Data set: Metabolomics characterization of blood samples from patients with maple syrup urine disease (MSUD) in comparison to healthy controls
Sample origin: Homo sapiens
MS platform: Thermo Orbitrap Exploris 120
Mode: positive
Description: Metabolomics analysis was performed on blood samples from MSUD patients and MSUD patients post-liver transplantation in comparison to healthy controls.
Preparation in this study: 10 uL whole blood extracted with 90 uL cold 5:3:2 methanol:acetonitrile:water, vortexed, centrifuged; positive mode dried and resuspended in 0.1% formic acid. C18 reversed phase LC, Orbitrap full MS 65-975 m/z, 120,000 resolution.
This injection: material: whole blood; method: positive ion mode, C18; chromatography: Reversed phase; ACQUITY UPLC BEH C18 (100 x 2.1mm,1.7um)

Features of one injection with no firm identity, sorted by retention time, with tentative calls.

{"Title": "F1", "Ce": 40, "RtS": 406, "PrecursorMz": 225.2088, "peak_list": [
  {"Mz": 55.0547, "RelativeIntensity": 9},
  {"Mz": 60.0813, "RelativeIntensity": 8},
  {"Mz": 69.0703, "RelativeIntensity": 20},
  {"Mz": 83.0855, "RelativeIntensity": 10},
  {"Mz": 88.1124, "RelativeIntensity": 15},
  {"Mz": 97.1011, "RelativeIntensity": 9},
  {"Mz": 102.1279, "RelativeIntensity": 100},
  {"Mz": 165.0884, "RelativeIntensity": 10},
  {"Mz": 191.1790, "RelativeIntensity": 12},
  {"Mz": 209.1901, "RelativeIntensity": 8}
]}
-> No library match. No confident formula. Low-mass fragments fit 102.1279 C6H16N+, 88.1124 C5H14N+, 60.0813 C3H10N+.

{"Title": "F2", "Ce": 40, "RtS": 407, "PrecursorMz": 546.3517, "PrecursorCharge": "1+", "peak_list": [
  {"Mz": 57.0702, "RelativeIntensity": 6, "ion": "C4H9+"},
  {"Mz": 60.0813, "RelativeIntensity": 6, "ion": "C3H10N+"},
  {"Mz": 71.0734, "RelativeIntensity": 5},
  {"Mz": 86.0967, "RelativeIntensity": 21, "ion": "C5H12N+"},
  {"Mz": 104.1071, "RelativeIntensity": 100, "ion": "C5H14NO+"},
  {"Mz": 146.9814, "RelativeIntensity": 13, "ion": "C2H5NaO4P+"},
  {"Mz": 341.3027, "RelativeIntensity": 7},
  {"Mz": 487.2794, "RelativeIntensity": 27, "ion": "C23H45NaO7P+ loss of C3H9N"},
  {"Mz": 488.2824, "RelativeIntensity": 4},
  {"Mz": 546.3517, "RelativeIntensity": 19, "ion": "C26H54NNaO7P+ (precursor)"}
]}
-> Ion C26H54NNaO7P+, likely [M+Na]+ of C26H54NO7P; structure open. Likely class: Glycerophospholipids.

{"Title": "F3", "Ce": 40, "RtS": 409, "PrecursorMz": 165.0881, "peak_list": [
  {"Mz": 69.0452, "RelativeIntensity": 13, "ion": "C3H5N2+ loss of C3H4N4"},
  {"Mz": 80.9484, "RelativeIntensity": 21},
  {"Mz": 81.0702, "RelativeIntensity": 8},
  {"Mz": 82.0407, "RelativeIntensity": 8, "ion": "C3H4N3+ loss of C3H5N3"},
  {"Mz": 95.0856, "RelativeIntensity": 8},
  {"Mz": 98.0715, "RelativeIntensity": 10, "ion": "C4H8N3+ loss of C2HN3"},
  {"Mz": 120.0808, "RelativeIntensity": 29},
  {"Mz": 136.0617, "RelativeIntensity": 9, "ion": "C5H6N5+ loss of CH3N"},
  {"Mz": 138.0770, "RelativeIntensity": 11, "ion": "C5H8N5+ loss of HCN"},
  {"Mz": 165.0886, "RelativeIntensity": 100, "ion": "C6H9N6+ (precursor)"}
]}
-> Ion formula probably C6H9N6+. This spectrum alone may not be enough to confirm it.

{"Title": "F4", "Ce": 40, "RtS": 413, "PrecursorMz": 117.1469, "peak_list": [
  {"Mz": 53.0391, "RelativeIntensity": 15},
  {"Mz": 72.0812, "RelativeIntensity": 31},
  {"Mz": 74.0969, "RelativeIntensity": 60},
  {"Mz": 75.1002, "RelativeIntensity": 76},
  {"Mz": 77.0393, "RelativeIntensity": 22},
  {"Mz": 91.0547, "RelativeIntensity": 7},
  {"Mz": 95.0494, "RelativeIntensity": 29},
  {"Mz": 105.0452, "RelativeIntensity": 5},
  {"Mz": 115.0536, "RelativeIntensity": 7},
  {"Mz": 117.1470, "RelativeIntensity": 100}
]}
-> The ion is C7H18N+. What was isolated is the M+1 isotope of that ion.

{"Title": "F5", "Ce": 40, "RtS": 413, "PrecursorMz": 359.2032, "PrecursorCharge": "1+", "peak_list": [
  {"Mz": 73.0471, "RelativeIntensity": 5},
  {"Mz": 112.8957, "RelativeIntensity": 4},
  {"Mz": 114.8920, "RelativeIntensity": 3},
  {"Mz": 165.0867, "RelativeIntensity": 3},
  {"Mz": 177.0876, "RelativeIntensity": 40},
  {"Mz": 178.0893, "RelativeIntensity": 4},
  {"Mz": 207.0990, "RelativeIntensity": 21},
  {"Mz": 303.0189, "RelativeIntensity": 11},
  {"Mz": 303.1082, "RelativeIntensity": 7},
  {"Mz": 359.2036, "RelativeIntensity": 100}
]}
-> Ion formula probably C14H27N6O5+.

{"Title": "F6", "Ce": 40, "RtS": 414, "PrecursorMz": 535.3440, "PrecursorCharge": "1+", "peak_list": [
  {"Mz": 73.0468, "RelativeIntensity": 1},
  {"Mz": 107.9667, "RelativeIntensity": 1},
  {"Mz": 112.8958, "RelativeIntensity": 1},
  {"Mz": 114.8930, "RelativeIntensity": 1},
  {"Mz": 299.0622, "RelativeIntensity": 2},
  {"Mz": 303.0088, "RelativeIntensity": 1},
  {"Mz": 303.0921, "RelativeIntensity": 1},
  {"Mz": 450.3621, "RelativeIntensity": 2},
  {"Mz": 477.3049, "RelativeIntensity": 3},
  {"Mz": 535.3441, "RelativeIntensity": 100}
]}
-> Likely siloxane background ion. This scan alone may not settle the call.

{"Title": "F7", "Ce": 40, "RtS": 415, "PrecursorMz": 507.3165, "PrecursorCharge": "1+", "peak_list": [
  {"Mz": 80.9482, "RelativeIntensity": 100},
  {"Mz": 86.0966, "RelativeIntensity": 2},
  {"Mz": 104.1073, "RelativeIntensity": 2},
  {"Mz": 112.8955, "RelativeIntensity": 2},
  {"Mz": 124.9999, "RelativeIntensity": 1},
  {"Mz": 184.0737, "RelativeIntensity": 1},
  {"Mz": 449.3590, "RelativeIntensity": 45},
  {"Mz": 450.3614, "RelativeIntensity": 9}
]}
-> Ion formula probably C26H43N4O6+. This spectrum alone may not be enough to confirm it. Much of the strong signal is not assigned to this ion.

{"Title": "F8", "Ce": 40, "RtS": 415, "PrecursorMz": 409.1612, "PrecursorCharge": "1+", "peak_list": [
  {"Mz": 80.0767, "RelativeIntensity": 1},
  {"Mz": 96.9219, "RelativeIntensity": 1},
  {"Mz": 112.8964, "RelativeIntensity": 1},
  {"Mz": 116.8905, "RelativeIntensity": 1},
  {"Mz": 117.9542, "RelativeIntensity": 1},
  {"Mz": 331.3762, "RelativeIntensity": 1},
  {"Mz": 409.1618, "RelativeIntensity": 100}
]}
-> Ion formula probably C22H26NaO6+. Another ion of the same compound would help confirm this.

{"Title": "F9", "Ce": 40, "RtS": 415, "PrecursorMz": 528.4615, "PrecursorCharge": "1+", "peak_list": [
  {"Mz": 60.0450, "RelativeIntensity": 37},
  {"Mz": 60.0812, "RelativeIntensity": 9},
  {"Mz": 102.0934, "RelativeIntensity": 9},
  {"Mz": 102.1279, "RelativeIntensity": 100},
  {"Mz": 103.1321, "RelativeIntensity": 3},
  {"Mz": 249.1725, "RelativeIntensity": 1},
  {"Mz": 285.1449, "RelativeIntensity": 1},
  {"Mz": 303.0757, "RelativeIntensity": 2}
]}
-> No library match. Ranked ion formulas (unconfirmed): C31H62NO5+ (74% of fragment height). Low-mass fragments fit 102.1279 C6H16N+, 60.0812 C3H10N+, 60.0450 C2H6NO+. The spectrum may be mixed.

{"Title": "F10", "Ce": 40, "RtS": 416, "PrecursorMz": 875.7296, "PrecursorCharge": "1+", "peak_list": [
  {"Mz": 337.2322, "RelativeIntensity": 1},
  {"Mz": 449.3589, "RelativeIntensity": 100, "ion": "C26H50NaO4+"},
  {"Mz": 450.3619, "RelativeIntensity": 17}
]}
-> The ion is C52H100NaO8+. Likely class: Fatty Acyls.

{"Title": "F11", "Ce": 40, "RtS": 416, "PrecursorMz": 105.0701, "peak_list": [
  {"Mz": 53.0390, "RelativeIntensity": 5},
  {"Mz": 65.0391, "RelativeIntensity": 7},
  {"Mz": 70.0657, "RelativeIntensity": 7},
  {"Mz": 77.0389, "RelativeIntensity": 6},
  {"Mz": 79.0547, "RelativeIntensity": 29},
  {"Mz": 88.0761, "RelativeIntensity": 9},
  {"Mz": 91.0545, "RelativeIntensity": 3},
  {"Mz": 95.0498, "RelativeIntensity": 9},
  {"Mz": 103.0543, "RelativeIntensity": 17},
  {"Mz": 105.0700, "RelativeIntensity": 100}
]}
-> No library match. No confident formula. Neutral losses: C2H4 to 77.0389. Low-mass fragments fit 103.0543 C8H7+, 91.0545 C7H7+, 79.0547 C6H7+, 77.0389 C6H5+, 65.0391 C5H5+, 53.0390 C4H5+.

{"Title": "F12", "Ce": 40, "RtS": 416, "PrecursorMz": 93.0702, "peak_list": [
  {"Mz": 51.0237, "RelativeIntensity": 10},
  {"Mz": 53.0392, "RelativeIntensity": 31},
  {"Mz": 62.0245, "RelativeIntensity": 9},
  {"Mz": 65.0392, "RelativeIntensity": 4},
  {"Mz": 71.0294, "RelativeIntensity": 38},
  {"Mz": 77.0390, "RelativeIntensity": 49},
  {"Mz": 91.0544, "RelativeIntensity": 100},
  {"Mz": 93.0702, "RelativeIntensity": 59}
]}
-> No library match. No confident formula. Low-mass fragments fit 91.0544 C7H7+, 77.0390 C6H5+, 53.0392 C4H5+. Commonly read as 91.0544 (benzyl or tropylium), though other structures fit.

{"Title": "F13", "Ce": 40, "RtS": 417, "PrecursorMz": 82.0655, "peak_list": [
  {"Mz": 53.0028, "RelativeIntensity": 2},
  {"Mz": 53.0392, "RelativeIntensity": 4, "ion": "C4H5+ loss of CH3N"},
  {"Mz": 55.0548, "RelativeIntensity": 100, "ion": "C4H7+ loss of HCN"},
  {"Mz": 80.0577, "RelativeIntensity": 7},
  {"Mz": 82.0646, "RelativeIntensity": 2}
]}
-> Ion formula probably C5H8N+.

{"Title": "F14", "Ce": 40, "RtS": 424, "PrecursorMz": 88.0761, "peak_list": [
  {"Mz": 55.0547, "RelativeIntensity": 7},
  {"Mz": 70.0658, "RelativeIntensity": 14, "ion": "C4H8N+ loss of H2O"},
  {"Mz": 72.0448, "RelativeIntensity": 29, "ion": "C3H6NO+ loss of CH4"},
  {"Mz": 88.0764, "RelativeIntensity": 100, "ion": "C4H10NO+ (precursor)"}
]}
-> Ion C4H10NO+, likely [M+H]+ of C4H9NO; structure open. The spectrum may be mixed.
Possible structures for C4H9NO [M+H]+ (probability): Dimethylacetamide, CC(=O)N(C)C (0.34); Butyramide, CCCC(N)=O (0.14); Isobutyramide, CC(C)C(N)=O (0.11); 3-aminobut-3-en-1-ol, C=C(N)CCO (0.04); 3-iminobutan-1-ol, CC(=N)CCO (0.04); something else (0.33)

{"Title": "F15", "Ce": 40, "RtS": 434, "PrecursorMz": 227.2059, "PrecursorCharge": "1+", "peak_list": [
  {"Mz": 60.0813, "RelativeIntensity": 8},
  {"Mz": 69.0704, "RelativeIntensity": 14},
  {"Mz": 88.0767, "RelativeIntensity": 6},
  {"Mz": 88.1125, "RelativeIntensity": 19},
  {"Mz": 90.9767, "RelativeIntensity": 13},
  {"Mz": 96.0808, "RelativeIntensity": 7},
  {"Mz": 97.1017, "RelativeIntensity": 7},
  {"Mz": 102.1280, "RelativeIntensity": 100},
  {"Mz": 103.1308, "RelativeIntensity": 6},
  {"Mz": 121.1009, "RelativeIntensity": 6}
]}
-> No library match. No confident formula.
